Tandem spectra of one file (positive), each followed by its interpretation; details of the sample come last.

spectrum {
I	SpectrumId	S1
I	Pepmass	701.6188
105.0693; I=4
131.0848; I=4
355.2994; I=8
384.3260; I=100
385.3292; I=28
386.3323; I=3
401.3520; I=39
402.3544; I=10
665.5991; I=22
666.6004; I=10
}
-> Ion formula probably C44H81N2O4+. Class: Fatty Acyls. RT = 576 s.
Fragment ions: 665.5991 C44H77N2O2+ (2 H2O lost) | 401.3520 C26H45N2O+ | 384.3260 C26H42NO+ | 355.2994 C25H39O+ | 105.0693 C8H9+
Ranked candidates for C44H80N2O4 [M+H]+: 0.28 CCCCCCC(O)CCCCCCCCCCC(=O)NCc1cccc(CNC(=O)CCCCCCCCCCC(O)CCCCCC)c1 | 0.17 CCCCCCC(O)CCCCCCCCCCC(=O)NCc1ccc(CNC(=O)CCCCCCCCCCC(O)CCCCCC)cc1 | 0.03 CCCCCCCC(O)CCCCCCCCCC(=O)NCc1cccc(CNC(=O)CCCCCCCCCC(O)CCCCCCC)c1 | 0.52 not listed

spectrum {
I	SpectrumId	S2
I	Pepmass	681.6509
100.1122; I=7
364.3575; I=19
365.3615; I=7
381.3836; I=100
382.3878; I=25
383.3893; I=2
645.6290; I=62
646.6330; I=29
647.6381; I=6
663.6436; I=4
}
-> Tentatively CCCCCCC(O)CCCCCCCCCCC(=O)NCCCCCCNC(=O)CCCCCCCCCCC(O)CCCCCC or a related isomer (C42H84N2O4, [M+H]+). Class: Fatty Acyls. RT = 579 s.
Fragment ions: 663.6436 C42H83N2O3+ (H2O lost) | 645.6290 C42H81N2O2+ (2 H2O lost) | 381.3836 C24H49N2O+ | 364.3575 C24H46NO+ | 100.1122 C6H14N+
Ranked candidates for C42H84N2O4 [M+H]+: 0.51 CCCCCCC(O)CCCCCCCCCCC(=O)NCCCCCCNC(=O)CCCCCCCCCCC(O)CCCCCC | 0.04 CCCCCCCCC(O)CCCCCCCCC(=O)NCCCCCCNC(=O)CCCCCCCCC(O)CCCCCCCC | 0.45 not listed

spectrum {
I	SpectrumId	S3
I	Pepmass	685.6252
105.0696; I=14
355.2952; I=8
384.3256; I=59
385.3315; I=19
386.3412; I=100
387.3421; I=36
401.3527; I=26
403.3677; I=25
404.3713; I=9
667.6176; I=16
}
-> Ion formula probably C44H81N2O3+. RT = 666 s.
Fragment ions: 667.6176 C44H79N2O2+ (H2O lost) | 403.3677 C26H47N2O+ | 401.3527 C26H45N2O+ | 386.3412 C26H44NO+ | 384.3256 C26H42NO+ | 355.2952 C20H39N2O3+ | 105.0696 C8H9+
Ranked candidates for C44H80N2O3 [M+H]+: 0.26 CCCCCCCCCCCCCCCCCC(=O)NCc1cccc(CNC(=O)CCCCCCCCCCC(O)CCCCCC)c1 | 0.74 not listed

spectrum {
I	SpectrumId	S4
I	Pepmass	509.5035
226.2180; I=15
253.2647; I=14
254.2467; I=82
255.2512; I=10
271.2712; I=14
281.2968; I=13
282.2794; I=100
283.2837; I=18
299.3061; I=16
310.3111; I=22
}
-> Tentatively N-[2-(tetradecanoylamino)ethyl]hexadecanamide, CCCCCCCCCCCCCCCC(=O)NCCNC(=O)CCCCCCCCCCCCC or a related isomer (C32H64N2O2, [M+H]+). Class: Fatty Acyls. RT = 671 s.
Fragment ions: 310.3111 C20H40NO+ | 299.3061 C18H39N2O+ | 282.2794 C18H36NO+ | 281.2968 C18H37N2+ | 254.2467 C16H32NO+ | 253.2647 C16H33N2+ | 226.2180 C14H28NO+
Ranked candidates for C32H64N2O2 [M+H]+: 0.50 N-[2-(tetradecanoylamino)ethyl]hexadecanamide, CCCCCCCCCCCCCCCC(=O)NCCNC(=O)CCCCCCCCCCCCC | 0.50 not listed

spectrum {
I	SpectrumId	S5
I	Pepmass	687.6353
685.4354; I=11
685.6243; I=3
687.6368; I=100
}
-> The ion is C42H84N2NaO3+. This ion alone may not settle the call. RT = 680 s

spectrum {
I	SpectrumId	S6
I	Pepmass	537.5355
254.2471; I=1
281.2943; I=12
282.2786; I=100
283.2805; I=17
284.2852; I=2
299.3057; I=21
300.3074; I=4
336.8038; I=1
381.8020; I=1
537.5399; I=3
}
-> Tentatively N-[2-(hexadecanoylamino)ethyl]hexadecanamide, CCCCCCCCCCCCCCCC(=O)NCCNC(=O)CCCCCCCCCCCCCCC or a related isomer (C34H68N2O2, [M+H]+). Class: Fatty Acyls. RT = 718 s.
Fragment ions: 537.5399 C34H69N2O2+ (precursor) | 299.3057 C18H39N2O+ | 282.2786 C18H36NO+ | 281.2943 C18H37N2+
Ranked candidates for C34H68N2O2 [M+H]+: 0.68 N-[2-(hexadecanoylamino)ethyl]hexadecanamide, CCCCCCCCCCCCCCCC(=O)NCCNC(=O)CCCCCCCCCCCCCCC | 0.32 not listed

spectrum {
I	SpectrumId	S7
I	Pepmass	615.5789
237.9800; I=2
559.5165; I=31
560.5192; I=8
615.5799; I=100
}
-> Tentatively CCCCCCCCCCCCCCCCCC(=O)NCCNC(=O)CCCCCCCCCCCCCCCCC or a related isomer (C38H76N2O2, [M+Na]+). This ion alone may not settle the call. RT = 720 s.
Fragment ions: 615.5799 C38H76N2NaO2+ (precursor) | 559.5165 C34H68N2NaO2+ (C4H8 lost)

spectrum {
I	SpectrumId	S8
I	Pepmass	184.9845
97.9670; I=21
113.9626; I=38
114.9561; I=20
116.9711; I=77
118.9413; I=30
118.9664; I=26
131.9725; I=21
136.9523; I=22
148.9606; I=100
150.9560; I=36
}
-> Reads as inorganic or metal-containing ion. RT = 796 s

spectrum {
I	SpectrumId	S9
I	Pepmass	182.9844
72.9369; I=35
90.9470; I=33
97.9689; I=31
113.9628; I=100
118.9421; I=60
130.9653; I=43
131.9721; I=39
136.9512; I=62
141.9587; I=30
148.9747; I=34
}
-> Reads as inorganic or metal-containing ion. RT = 807 s

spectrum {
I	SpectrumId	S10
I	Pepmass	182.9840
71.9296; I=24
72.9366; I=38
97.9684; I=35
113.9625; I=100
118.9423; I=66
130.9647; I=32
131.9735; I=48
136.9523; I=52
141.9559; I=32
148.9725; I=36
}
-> Reads as inorganic or metal-containing ion. RT = 811 s

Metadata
MS platform: maXis
Study design: Beverage samples (teas, coffees, juices, sodas, milks, beers, wines, fermented drinks) were profiled by untargeted LC-MS/MS after ethanol extraction. The study catalogues food metabolomes for a food ontology; there is no treatment design.
Method: C18 UHPLC, positive mode, maXis Impact
Run type: blank
Data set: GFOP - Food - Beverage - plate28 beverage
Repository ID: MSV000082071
